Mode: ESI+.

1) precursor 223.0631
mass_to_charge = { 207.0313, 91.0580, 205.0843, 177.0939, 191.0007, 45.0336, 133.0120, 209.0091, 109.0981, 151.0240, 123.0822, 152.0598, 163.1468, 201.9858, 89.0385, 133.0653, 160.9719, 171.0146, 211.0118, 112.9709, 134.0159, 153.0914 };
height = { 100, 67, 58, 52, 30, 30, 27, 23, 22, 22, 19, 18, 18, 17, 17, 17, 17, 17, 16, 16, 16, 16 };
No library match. No formula scored well. By mass alone: 89.0385 C7H5+, 45.0336 C2H5O+. Elutes at 26.0 min.

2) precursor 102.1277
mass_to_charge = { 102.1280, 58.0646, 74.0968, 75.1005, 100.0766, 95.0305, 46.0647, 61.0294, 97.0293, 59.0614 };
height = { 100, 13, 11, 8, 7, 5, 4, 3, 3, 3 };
Best ion formula, uncertain: C6H16N+. A better scan would help confirm this. Elutes at 26.0 min.

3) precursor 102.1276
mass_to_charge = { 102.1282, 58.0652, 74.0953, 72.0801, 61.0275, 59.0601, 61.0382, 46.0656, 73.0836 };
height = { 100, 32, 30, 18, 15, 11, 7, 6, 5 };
The ion is C6H16N+. A better scan would help confirm this. Elutes at 26.0 min.

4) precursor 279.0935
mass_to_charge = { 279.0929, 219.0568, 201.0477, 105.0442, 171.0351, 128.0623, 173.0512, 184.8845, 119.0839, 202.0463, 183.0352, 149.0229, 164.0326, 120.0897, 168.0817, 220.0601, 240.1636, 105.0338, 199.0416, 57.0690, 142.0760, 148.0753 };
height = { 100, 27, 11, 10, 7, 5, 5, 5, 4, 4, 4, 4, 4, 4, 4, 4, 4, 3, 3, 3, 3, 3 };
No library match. No formula scored well. Neutral losses: C6H6 to 201.0477. By mass alone: 105.0442 C6H5N2+. Elutes at 26.1 min.

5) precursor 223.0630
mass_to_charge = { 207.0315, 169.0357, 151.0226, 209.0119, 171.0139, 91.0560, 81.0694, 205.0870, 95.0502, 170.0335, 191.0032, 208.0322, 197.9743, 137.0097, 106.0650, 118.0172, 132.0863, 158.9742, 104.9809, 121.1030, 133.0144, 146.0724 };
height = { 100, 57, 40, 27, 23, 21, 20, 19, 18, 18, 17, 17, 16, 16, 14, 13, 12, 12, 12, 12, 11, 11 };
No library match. No formula scored well. By mass alone: 106.0650 C7H8N+, 81.0694 C6H9+. Elutes at 26.1 min.

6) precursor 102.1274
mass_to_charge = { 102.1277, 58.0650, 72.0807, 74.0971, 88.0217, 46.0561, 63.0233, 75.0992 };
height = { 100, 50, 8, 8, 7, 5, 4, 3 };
Likely Triethylamine, CCN(CC)CC (C6H15N, [M+H]+). Elutes at 26.0 min.
Peak formulas, by exact mass: 58.0650 C3H8N+ (loss of C3H8) | 72.0807 C4H10N+ (loss of C2H6) | 74.0971 C4H12N+ (loss of C2H4) | 102.1277 C6H16N+ precursor
Candidates for C6H15N [M+H]+, with the chance of each: 0.79 Triethylamine, CCN(CC)CC | 0.21 other

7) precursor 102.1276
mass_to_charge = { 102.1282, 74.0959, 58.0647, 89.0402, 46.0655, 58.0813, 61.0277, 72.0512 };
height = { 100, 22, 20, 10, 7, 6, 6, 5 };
[M+H]+ of C6H15N; a weak lead is Triethylamine, CCN(CC)CC or something close to it. Elutes at 26.2 min.
Peak formulas, by exact mass: 46.0655 C2H8N+ (loss of C4H8) | 58.0647 C3H8N+ (loss of C3H8) | 74.0959 C4H12N+ (loss of C2H4) | 102.1282 C6H16N+ precursor
Candidates for C6H15N [M+H]+, with the chance of each: 0.46 Triethylamine, CCN(CC)CC | 0.54 other

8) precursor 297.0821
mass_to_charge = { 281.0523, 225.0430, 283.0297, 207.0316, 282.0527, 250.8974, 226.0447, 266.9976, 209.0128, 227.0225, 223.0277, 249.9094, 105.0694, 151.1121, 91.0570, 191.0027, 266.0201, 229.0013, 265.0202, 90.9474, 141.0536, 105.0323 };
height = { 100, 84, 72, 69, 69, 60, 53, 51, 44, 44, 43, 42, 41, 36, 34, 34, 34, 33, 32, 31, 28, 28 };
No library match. No formula scored well. Elutes at 26.0 min.

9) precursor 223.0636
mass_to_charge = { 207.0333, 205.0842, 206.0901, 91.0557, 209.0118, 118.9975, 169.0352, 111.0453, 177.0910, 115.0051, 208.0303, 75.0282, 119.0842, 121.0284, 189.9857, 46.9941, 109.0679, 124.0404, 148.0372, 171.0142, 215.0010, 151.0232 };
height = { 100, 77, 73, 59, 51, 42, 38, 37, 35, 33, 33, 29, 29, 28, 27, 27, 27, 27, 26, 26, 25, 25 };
Best ion formula, uncertain: C9H19S3+. Much of the strong signal is not assigned to this ion. Elutes at 26.1 min.

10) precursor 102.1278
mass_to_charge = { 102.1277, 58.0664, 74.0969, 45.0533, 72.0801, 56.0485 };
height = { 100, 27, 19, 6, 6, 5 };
The ion is C6H16N+. A better scan would help confirm this. Elutes at 26.0 min.

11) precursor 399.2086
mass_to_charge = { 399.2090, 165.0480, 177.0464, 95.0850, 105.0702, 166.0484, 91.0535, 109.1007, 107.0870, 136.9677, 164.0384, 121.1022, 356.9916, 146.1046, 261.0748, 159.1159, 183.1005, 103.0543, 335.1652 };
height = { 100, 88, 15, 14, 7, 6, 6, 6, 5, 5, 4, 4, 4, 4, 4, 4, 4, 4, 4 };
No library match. No formula scored well. By mass alone: 109.1007 C8H13+, 105.0702 C8H9+, 95.0850 C7H11+. Elutes at 26.0 min.

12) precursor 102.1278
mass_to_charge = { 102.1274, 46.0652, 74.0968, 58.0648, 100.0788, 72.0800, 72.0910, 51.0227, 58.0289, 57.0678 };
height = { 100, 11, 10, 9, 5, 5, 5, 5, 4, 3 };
[M+H]+ of C6H15N; best candidate, uncertain: Triethylamine, CCN(CC)CC. Elutes at 26.0 min.
Peak formulas, by exact mass: 46.0652 C2H8N+ (loss of C4H8) | 58.0648 C3H8N+ (loss of C3H8) | 72.0800 C4H10N+ (loss of C2H6) | 74.0968 C4H12N+ (loss of C2H4) | 102.1274 C6H16N+ precursor
Candidates for C6H15N [M+H]+, with the chance of each: 0.50 Triethylamine, CCN(CC)CC | 0.50 other

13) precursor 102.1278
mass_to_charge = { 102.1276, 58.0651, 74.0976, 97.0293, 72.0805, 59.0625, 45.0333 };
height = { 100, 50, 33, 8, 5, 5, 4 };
Likely Triethylamine, CCN(CC)CC (C6H15N, [M+H]+). A better scan would help confirm this. Elutes at 26.1 min.
Peak formulas, by exact mass: 58.0651 C3H8N+ (loss of C3H8) | 72.0805 C4H10N+ (loss of C2H6) | 102.1276 C6H16N+ precursor
Candidates for C6H15N [M+H]+, with the chance of each: 0.76 Triethylamine, CCN(CC)CC | 0.24 other

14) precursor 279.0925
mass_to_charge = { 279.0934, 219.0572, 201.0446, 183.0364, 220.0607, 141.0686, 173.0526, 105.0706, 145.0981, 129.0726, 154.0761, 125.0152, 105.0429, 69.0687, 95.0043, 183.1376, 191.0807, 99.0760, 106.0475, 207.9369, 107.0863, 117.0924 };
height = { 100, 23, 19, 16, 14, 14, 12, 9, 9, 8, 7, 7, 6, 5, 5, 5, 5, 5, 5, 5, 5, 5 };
The ion is C18H16OP+. Elutes at 26.0 min.

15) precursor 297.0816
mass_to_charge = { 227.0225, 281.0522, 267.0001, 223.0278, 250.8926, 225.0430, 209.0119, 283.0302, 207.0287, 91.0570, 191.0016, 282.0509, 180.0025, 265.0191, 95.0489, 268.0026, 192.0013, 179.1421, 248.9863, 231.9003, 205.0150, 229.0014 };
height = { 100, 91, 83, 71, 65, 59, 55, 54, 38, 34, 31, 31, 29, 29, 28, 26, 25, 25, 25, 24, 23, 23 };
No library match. No formula scored well. By mass alone: 95.0489 C6H7O+. Elutes at 26.1 min.

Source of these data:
Sample origin: Stereospermum acuminatissimum
Study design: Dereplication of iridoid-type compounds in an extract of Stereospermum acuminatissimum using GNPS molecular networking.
Dataset: extraction of irridoids from stereospermum genus.
Tags: iridoids
Accession: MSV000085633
